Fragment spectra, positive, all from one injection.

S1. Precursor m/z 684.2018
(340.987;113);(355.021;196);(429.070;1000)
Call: Likely siloxane background ion. This scan alone may not settle the call. Confidence 0.93. Retention time: 1305 s.

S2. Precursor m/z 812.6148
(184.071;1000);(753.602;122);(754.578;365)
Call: Best ion formula, uncertain: C46H87NO8P+. This scan alone may not settle the call. Retention time: 1316 s.

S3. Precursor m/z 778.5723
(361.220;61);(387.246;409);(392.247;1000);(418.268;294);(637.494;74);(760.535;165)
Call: Composition C45H81NO7P+; not identified further. This scan alone may not settle the call. Confidence 0.98. Retention time: 1321 s.
Fragment ions: 637.494 C38H70O5P+ loss of C7H11NO2; 392.247 C23H37O3P+•

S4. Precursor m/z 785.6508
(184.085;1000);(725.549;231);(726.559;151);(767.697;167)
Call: Probably SM 40:2;O2, C45H89N2O6P, as [M+H]+. Confidence 0.83. Retention time: 1322 s.
Fragment ions: 184.085 C8H12N2O3+•

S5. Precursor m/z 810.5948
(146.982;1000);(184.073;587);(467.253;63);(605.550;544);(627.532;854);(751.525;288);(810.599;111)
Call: Best ion formula, uncertain: C44H86NNaO8P+. This scan alone may not settle the call. Confidence 0.82. Retention time: 1328 s.
Fragment ions: 810.599 precursor; 751.525 C41H77NaO8P+ loss of C3H9N; 467.253 C23H41NaO6P+; 146.982 C2H5NaO4P+

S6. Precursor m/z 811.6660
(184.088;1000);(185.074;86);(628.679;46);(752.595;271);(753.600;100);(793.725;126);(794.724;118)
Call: C47H92N2O6P+; most likely C47H91N2O6P as [M+H]+. No structure assigned. This scan alone may not settle the call. Confidence 0.77. Retention time: 1332 s.
Fragment ions: 752.595 C44H83NO6P+ loss of C3H9N

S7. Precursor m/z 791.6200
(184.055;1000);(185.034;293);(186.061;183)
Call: Best ion formula, uncertain: C47H84NO8+. The selected precursor is its M+1 isotope peak. Retention time: 1333 s.

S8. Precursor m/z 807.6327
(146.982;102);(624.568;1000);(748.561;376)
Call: Tentatively the lipid SM 40:2;O2 (C45H89N2O6P, [M+Na]+). Confidence 0.51. Retention time: 1340 s.
Fragment ions: 748.561 C42H80NNaO6P+ loss of C3H9N; 146.982 C2H5NaO4P+

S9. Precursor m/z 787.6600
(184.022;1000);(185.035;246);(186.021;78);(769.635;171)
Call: Best ion formula, uncertain: C45H90N2O6P+. The selected precursor is its M+2 isotope peak. Retention time: 1344 s.

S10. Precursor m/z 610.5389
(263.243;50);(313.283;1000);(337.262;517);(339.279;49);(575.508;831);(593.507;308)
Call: Best ion formula, uncertain: C37H72NO5+. Retention time: 1345 s.

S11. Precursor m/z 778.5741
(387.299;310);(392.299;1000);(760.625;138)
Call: Composition C45H81NO7P+; not identified further. Retention time: 1347 s.

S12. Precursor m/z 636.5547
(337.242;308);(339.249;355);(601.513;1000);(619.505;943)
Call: Best ion formula, uncertain: C39H74NO5+. Retention time: 1349 s.

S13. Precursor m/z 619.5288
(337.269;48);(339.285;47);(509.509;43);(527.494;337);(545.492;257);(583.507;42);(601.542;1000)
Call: Best ion formula, uncertain: C39H71O5+. This scan alone may not settle the call. Some main peaks are unassigned, so the spectrum may be mixed. Retention time: 1353 s.

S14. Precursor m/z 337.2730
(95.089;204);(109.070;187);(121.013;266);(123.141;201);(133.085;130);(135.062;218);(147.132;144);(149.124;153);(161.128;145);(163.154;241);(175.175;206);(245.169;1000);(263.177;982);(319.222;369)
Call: Best ion formula, uncertain: C21H37O3+. Some main peaks are unassigned, so the spectrum may be mixed. Retention time: 1354 s.

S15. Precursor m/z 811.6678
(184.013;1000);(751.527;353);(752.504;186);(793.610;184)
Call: Probably SM 42:3;O2, C47H91N2O6P, as [M+H]+. This scan alone may not settle the call. Confidence 0.75. Retention time: 1355 s.

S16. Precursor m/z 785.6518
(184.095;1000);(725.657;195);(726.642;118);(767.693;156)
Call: Composition C45H90N2O6P+; not identified further. This scan alone may not settle the call. Retention time: 1357 s.

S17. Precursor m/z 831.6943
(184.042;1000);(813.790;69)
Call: Best ion formula, uncertain: C47H96N2O7P+. This scan alone may not settle the call. Retention time: 1357 s.

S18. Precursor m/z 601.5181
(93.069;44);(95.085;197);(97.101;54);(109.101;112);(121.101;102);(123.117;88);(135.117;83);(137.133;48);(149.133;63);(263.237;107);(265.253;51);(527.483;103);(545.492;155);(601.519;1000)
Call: Best ion formula, uncertain: C39H69O4+. Confidence 0.85. Retention time: 1360 s.
Fragment ions: 601.519 precursor; 545.492 C36H65O3+ loss of C3H4O; 527.483 C36H63O2+ loss of C3H6O2; 265.253 C18H33O+; 263.237 C18H31O+; 149.133 C11H17+; 137.133 C10H17+; 135.117 C10H15+; 123.117 C9H15+; 121.101 C9H13+; 109.101 C8H13+; 97.101 C7H13+; 95.085 C7H11+; 93.069 C7H9+

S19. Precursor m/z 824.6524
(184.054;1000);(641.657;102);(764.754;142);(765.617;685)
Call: Best ion formula, uncertain: C48H91NO7P+. This scan alone may not settle the call. Retention time: 1364 s.

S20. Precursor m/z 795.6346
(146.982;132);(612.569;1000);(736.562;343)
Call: C44H89N2NaO6P+; most likely C44H89N2O6P as [M+Na]+. No structure assigned. Likely class: Sphingolipids. Confidence 0.76. Retention time: 1366 s.
Fragment ions: 736.562 C41H80NNaO6P+ loss of C3H9N; 146.982 C2H5NaO4P+

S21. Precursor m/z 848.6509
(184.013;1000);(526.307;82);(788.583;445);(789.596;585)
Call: Best ion formula, uncertain: C50H91NO7P+. This scan alone may not settle the call. Retention time: 1368 s.

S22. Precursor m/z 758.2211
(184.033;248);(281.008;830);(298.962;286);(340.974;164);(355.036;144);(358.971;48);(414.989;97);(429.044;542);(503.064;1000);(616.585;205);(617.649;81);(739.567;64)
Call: Likely siloxane background ion. This scan alone may not settle the call. Confidence 0.93. Retention time: 1369 s.

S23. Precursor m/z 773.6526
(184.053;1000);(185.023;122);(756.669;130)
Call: Tentatively the lipid SM 39:1;O2 (C44H89N2O6P, [M+H]+). Confidence 0.53. Retention time: 1373 s.

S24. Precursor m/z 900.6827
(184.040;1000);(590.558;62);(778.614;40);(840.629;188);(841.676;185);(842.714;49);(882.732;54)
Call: Tentatively the lipid PC O-46:8 (C54H94NO7P, [M+H]+). This scan alone may not settle the call. Confidence 0.68. Retention time: 1375 s.
Fragment ions: 840.629 C51H87NO6P+ loss of C3H8O; 184.040 C11H6NO2+

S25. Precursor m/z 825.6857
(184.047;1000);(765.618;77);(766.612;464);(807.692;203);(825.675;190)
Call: Best ion formula, uncertain: C48H94N2O6P+. This scan alone may not settle the call. Retention time: 1376 s.

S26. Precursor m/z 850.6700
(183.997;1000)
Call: Best ion formula, uncertain: C50H93NO7P+. This scan alone may not settle the call. Retention time: 1378 s.

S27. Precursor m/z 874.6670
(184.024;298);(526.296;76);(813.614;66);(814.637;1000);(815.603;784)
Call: Best ion formula, uncertain: C52H93NO7P+. This scan alone may not settle the call. Retention time: 1380 s.

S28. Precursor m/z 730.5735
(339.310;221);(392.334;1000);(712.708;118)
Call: Composition C41H81NO7P+; not identified further. This scan alone may not settle the call. Retention time: 1383 s.

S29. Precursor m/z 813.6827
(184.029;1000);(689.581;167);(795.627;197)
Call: Tentatively the lipid SM 42:2;O2 (C47H93N2O6P, [M+H]+). This scan alone may not settle the call. Confidence 0.70. Retention time: 1383 s.
Fragment ions: 689.581 C40H82O6P+ loss of C7H12N2; 184.029 C8H9O3P+•

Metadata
Species: Homo sapiens
Acquired on: LTQ Velos ETD
Sample: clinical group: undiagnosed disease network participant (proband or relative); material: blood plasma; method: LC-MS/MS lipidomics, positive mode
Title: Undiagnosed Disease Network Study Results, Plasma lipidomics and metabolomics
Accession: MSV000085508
